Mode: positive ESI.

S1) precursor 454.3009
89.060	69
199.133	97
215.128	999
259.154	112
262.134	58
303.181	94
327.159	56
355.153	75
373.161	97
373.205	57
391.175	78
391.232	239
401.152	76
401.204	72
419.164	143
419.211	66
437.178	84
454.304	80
Ion formula probably C21H44NO9+. This ion alone may not settle the call. tR 6.2 min.
Fragment ions: m/z 454.304 C21H44NO9+ precursor; m/z 215.128 C11H19O4+; m/z 199.133 C11H19O3+; m/z 89.060 C4H9O2+

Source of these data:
Source given for the study: environmental samples
Acquired on: Q Exactive
Preparation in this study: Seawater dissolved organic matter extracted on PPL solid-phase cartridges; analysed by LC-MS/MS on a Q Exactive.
Extract: PPL solid phase extraction
Material: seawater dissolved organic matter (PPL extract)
Setting: coastal survey (MBHUI)
Project: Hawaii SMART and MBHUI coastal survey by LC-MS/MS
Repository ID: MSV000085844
